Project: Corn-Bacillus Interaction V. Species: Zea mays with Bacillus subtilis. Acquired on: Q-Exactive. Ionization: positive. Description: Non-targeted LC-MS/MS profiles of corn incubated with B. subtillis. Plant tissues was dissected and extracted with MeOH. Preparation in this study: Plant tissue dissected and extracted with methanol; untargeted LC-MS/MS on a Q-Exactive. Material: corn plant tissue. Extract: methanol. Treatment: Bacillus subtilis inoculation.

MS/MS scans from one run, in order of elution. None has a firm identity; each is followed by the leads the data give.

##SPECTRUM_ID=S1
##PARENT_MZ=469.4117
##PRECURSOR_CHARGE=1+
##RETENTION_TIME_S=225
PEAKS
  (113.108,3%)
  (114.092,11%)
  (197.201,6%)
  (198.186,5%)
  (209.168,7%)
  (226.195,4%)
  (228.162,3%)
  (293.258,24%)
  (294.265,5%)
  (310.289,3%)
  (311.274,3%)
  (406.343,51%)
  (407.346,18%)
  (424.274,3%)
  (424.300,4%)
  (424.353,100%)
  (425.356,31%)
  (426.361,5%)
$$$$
Losses from the precursor: C2H7N to 424.353. Small ions: 114.092 C6H12NO+.

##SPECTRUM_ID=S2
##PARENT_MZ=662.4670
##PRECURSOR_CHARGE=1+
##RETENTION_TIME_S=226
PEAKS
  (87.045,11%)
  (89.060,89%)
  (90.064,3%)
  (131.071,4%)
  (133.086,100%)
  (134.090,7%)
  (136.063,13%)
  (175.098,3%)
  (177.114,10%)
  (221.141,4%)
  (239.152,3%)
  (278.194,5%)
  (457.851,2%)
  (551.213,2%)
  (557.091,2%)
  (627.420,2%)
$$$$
Likely formula C31H64O13 ([M+NH4]+, ion C31H68NO13+).
Structure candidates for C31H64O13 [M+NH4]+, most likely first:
  CCCCCCCOCCOCCOCCOCCOCCOCCOCCOCCOCCOCCOCCOCCO: 0.19
  CC(CO)OCC(C)OCC(C)OCC(C)OCC(C)OCC(C)OCC(C)OCCOCCOCCOCCOCCO (in silico): 0.07
  not listed: 0.74
Peak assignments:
  177.114 = C11H15NO+•
  133.086 = C6H13O3+
  89.060 = C4H9O2+
  87.045 = C4H7O2+

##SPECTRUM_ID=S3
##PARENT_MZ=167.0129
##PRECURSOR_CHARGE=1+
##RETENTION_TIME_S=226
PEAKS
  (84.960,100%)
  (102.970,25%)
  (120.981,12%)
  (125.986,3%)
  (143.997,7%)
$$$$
Reads as inorganic or metal-containing ion.

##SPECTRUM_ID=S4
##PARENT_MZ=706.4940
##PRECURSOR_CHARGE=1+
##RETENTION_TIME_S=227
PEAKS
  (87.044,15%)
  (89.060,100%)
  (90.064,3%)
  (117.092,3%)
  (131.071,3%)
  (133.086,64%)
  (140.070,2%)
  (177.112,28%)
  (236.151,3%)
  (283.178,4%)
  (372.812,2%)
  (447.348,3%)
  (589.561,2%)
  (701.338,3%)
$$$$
Likely formula C33H68O14 ([M+NH4]+, ion C33H72NO14+).
Structure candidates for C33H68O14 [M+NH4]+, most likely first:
  CCCCCCCOCCOCCOCCOCCOCCOCCOCCOCCOCCOCCOCCOCCOCCO (in silico): 0.20
  not listed: 0.80
Peak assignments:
  177.112 = C8H17O4+
  133.086 = C6H13O3+
  89.060 = C4H9O2+
  87.044 = C4H7O2+

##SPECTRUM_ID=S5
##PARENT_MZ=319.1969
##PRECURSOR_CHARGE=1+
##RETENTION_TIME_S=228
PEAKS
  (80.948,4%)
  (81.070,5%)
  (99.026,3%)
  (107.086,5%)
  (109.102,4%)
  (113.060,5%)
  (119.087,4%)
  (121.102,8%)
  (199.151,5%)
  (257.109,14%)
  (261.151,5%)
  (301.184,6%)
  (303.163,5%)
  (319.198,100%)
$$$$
Small ions: 113.060 C6H9O2+, 81.070 C6H9+.

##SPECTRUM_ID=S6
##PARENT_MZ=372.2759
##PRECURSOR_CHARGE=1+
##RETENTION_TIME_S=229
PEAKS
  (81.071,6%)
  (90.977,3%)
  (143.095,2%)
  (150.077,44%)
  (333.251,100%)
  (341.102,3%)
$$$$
Best ion formula, uncertain: C20H38NO5+. A better scan would help confirm this.
Peak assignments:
  81.071 = C6H9+

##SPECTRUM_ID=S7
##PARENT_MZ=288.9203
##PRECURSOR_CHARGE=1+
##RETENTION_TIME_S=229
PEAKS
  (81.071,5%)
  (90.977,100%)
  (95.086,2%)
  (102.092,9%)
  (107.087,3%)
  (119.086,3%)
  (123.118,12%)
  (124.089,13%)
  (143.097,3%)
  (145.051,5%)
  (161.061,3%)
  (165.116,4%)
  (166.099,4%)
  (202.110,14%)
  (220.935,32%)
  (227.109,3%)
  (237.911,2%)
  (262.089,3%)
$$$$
Reads as inorganic or metal-containing ion.

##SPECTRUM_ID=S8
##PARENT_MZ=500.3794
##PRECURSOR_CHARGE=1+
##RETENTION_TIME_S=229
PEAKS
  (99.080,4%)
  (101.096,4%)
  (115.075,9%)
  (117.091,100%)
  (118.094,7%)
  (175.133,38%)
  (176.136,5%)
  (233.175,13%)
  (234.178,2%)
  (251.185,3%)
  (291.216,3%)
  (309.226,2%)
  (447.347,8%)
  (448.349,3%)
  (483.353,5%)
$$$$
[M+NH4]+ of C24H50O9, probably PPG (8), CC(O)COC(C)COC(C)COC(C)COC(C)COC(C)COC(C)COC(C)CO. Likely class: Organooxygen compounds.
Structure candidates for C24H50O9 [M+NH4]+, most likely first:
  PPG (8), CC(O)COC(C)COC(C)COC(C)COC(C)COC(C)COC(C)COC(C)CO: 0.77
  OCCCOCCCOCCCOCCCOCCCOCCCOCCCOCCCO: 0.05
  CC(O)COC(C)COC(C)COC(C)COCC(C)OCC(C)OCC(C)OCC(C)O: 0.04
  not listed: 0.14
Peak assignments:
  483.353 = C24H51O9+ (NH3 lost)
  233.175 = C12H25O4+
  175.133 = C9H19O3+
  117.091 = C6H13O2+
  115.075 = C6H11O2+
  101.096 = C6H13O+

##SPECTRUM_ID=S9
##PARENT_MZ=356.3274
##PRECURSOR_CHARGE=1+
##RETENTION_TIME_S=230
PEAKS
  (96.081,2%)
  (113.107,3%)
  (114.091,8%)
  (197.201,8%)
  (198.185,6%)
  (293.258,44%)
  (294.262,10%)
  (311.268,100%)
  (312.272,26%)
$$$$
Losses from the precursor: C2H7N to 311.268. Tentative formulas, best first: C20H42N3O2+, score 0.77. The first would be C20H41N3O2 as [M+H]+. Assuming C20H42N3O2+: fragments: 311.268 C18H35N2O2+, 293.258 C18H33N2O+, 198.185 C12H24NO+, 197.201 C12H25N2+, 114.091 C6H12NO+.

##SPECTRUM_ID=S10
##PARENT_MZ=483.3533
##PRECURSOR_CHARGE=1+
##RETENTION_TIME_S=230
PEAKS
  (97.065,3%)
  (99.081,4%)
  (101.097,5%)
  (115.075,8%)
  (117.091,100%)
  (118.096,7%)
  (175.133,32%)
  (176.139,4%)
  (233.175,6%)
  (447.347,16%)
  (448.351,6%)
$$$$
Tentatively PPG (8), CC(O)COC(C)COC(C)COC(C)COC(C)COC(C)COC(C)COC(C)CO (C24H50O9, [M+H]+).
Structure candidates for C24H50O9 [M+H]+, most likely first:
  PPG (8), CC(O)COC(C)COC(C)COC(C)COC(C)COC(C)COC(C)COC(C)CO: 0.62
  CC(O)COC(C)COC(C)COC(C)COCC(C)OCC(C)OCC(C)OCC(C)O: 0.06
  OCCCOCCCOCCCOCCCOCCCOCCCOCCCOCCCO: 0.06
  not listed: 0.26
Peak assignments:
  233.175 = C12H25O4+
  175.133 = C9H19O3+
  117.091 = C6H13O2+
  115.075 = C6H11O2+
  101.097 = C6H13O+

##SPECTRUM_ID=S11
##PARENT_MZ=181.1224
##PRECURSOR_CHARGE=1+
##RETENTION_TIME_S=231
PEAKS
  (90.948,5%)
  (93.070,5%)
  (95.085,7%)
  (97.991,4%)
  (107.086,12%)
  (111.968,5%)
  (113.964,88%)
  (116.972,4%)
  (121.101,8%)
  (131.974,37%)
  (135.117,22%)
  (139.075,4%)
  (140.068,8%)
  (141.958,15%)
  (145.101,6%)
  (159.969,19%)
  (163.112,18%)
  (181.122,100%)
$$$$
Ion formula C11H17O2+; adduct and structure open. A better scan would help confirm this. Some main peaks are unassigned, so the spectrum may be mixed.

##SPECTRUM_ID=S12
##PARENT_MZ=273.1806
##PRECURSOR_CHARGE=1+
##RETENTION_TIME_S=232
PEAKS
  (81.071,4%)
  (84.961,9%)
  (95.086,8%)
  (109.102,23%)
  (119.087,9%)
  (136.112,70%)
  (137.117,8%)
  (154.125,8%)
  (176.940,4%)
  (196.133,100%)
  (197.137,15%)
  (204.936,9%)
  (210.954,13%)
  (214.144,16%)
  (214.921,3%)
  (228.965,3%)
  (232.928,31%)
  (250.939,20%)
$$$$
Likely formula C13H21NO4 ([M+NH4]+, ion C13H25N2O4+).
Peak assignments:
  214.144 = C11H20NO3+ (C2H5NO lost)
  196.133 = C11H18NO2+ (C2H7NO2 lost)
  136.112 = C9H14N+
  95.086 = C7H11+

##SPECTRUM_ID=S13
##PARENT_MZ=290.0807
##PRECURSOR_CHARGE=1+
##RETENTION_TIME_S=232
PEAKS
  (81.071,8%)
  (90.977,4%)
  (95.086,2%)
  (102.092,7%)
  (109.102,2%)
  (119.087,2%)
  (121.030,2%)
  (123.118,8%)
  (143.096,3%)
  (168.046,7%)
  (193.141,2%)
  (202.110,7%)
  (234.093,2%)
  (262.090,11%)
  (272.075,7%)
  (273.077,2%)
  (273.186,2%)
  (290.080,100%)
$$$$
Best ion formula, uncertain: C18H12NO3+. A better scan would help confirm this.

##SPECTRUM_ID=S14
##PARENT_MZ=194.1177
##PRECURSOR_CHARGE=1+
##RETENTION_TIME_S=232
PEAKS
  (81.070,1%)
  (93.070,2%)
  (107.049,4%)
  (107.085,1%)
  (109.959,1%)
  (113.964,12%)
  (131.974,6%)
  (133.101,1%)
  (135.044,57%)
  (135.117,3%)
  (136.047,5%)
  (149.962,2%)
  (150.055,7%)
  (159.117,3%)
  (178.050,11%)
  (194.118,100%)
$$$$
Likely formula C11H15NO2 ([M+H]+, ion C11H16NO2+).
Peak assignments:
  194.118 = C11H16NO2+ precursor
  150.055 = C8H8NO2+ (C3H8 lost)
  135.117 = C10H15+ (CHNO2 lost)
  135.044 = C8H7O2+ (C3H9N lost)
  107.049 = C7H7O+ (C4H9NO lost)

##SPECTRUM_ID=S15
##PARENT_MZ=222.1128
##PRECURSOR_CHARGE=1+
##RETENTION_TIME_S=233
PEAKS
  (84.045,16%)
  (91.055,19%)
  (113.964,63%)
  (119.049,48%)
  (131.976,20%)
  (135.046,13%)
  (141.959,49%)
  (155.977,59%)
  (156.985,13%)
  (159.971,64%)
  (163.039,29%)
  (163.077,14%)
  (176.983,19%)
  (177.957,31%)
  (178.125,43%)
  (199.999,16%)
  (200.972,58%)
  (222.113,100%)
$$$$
Best ion formula, uncertain: C12H16NO3+. A better scan would help confirm this. Some main peaks are unassigned, so the spectrum may be mixed.
